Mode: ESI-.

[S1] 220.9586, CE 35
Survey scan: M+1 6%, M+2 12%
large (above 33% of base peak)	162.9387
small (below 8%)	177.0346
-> Ion formula C8H5Cl2O3-; adduct and structure open. The selected precursor is its M+2 isotope peak. Retention 2713 s.

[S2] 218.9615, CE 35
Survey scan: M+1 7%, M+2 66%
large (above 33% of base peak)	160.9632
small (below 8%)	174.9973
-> Ion formula C8H5Cl2O3-; adduct and structure open. A better scan would help confirm this. Much of the strong signal is not assigned to this ion. Retention 2714 s.

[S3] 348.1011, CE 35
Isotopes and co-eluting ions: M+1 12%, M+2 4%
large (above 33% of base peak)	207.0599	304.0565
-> [M-H]- of C16H19N3O4S; a weak lead is Ampicillin, CC1(C)SC2C(NC(=O)C(N)c3ccccc3)C(=O)N2C1C(=O)O or something close to it. A better scan would help confirm this. (p = 0.56). Retention 2714 s.
Ranked candidates for C16H19N3O4S [M-H]-: Ampicillin, CC1(C)SC2C(NC(=O)C(N)c3ccccc3)C(=O)N2C1C(=O)O, p=0.56 | CC1(C)SC2CN(NC(=O)Cc3ccccc3)C(=O)N2C1C(=O)O, p=0.06 | Penicillin T, CC1(C)SC2C(NC(=O)Cc3ccc(N)cc3)C(=O)N2C1C(=O)O, p=0.06 | cephradine, CC1=C(C(=O)O)N2C(=O)C(NC(=O)C(N)C3=CCC=CC3)C2SC1, p=0.04 | none of these, p=0.28

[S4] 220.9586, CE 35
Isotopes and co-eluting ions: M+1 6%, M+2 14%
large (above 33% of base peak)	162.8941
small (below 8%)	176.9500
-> Tentative composition C8H5Cl2O3-. The selected precursor is its M+2 isotope peak. Retention 2715 s.

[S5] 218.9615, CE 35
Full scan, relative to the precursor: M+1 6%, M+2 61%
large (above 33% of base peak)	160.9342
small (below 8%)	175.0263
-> Tentative composition C8H5Cl2O3-. Much of the strong signal is not assigned to this ion. Retention 2716 s.

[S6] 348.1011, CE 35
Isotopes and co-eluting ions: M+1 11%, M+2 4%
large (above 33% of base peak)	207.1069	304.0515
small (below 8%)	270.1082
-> [M-H]- of C16H19N3O4S; a weak lead is Ampicillin, CC1(C)SC2C(NC(=O)C(N)c3ccccc3)C(=O)N2C1C(=O)O or something close to it. A better scan would help confirm this. (p = 0.56). Retention 2716 s.
Ranked candidates for C16H19N3O4S [M-H]-: Ampicillin, CC1(C)SC2C(NC(=O)C(N)c3ccccc3)C(=O)N2C1C(=O)O, p=0.56 | CC1(C)SC2CN(NC(=O)Cc3ccccc3)C(=O)N2C1C(=O)O, p=0.06 | Penicillin T, CC1(C)SC2C(NC(=O)Cc3ccc(N)cc3)C(=O)N2C1C(=O)O, p=0.06 | cephradine, CC1=C(C(=O)O)N2C(=O)C(NC(=O)C(N)C3=CCC=CC3)C2SC1, p=0.04 | none of these, p=0.28

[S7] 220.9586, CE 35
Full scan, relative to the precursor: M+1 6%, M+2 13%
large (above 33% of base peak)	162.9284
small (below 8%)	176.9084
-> Ion formula C8H5Cl2O3-; adduct and structure open. The selected precursor is its M+2 isotope peak. Retention 2717 s.

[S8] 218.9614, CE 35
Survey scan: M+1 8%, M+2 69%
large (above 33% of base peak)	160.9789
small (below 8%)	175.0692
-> Tentative composition C8H5Cl2O3-. Much of the strong signal is not assigned to this ion. Retention 2717 s.

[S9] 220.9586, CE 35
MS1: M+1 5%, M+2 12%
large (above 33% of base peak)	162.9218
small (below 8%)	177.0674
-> Ion formula C8H5Cl2O3-; adduct and structure open. The selected precursor is its M+2 isotope peak. Retention 2718 s.

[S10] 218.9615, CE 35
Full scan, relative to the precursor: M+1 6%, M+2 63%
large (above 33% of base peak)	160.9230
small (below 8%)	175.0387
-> Ion formula C8H5Cl2O3-; adduct and structure open. A better scan would help confirm this. Much of the strong signal is not assigned to this ion. Retention 2719 s.

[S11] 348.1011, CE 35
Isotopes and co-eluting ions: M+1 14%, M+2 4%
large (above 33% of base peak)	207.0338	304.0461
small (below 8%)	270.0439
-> [M-H]- of C16H19N3O4S; a weak lead is Ampicillin, CC1(C)SC2C(NC(=O)C(N)c3ccccc3)C(=O)N2C1C(=O)O or something close to it. A better scan would help confirm this. (p = 0.56). Retention 2719 s.
Ranked candidates for C16H19N3O4S [M-H]-: Ampicillin, CC1(C)SC2C(NC(=O)C(N)c3ccccc3)C(=O)N2C1C(=O)O, p=0.56 | CC1(C)SC2CN(NC(=O)Cc3ccccc3)C(=O)N2C1C(=O)O, p=0.06 | Penicillin T, CC1(C)SC2C(NC(=O)Cc3ccc(N)cc3)C(=O)N2C1C(=O)O, p=0.06 | cephradine, CC1=C(C(=O)O)N2C(=O)C(NC(=O)C(N)C3=CCC=CC3)C2SC1, p=0.04 | none of these, p=0.28

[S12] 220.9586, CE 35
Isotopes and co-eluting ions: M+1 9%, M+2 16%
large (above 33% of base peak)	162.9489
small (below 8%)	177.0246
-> Ion formula C8H5Cl2O3-; adduct and structure open. The selected precursor is its M+2 isotope peak. Retention 2720 s.

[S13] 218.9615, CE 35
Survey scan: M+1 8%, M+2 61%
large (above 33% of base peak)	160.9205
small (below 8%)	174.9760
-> Ion formula C8H5Cl2O3-; adduct and structure open. A better scan would help confirm this. Much of the strong signal is not assigned to this ion. Retention 2721 s.

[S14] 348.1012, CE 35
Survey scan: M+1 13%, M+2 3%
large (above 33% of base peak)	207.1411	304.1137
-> Mass differences fit CO2 to 304.1137. Tentative composition C16H18N3O4S-. A better scan would help confirm this. Much of the strong signal is not assigned to this ion. Retention 2721 s.

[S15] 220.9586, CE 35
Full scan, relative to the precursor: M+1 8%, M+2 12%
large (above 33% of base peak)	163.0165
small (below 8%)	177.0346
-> Ion formula C8H5Cl2O3-; adduct and structure open. The selected precursor is its M+2 isotope peak. Retention 2722 s.

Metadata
Listed for the study as a whole: Jatropha curcas, blank sample
Mass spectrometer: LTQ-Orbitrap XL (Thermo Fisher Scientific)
Run details: organism: Jatropha curcas; dev stage: stage 2; tissue: fruit
Dataset: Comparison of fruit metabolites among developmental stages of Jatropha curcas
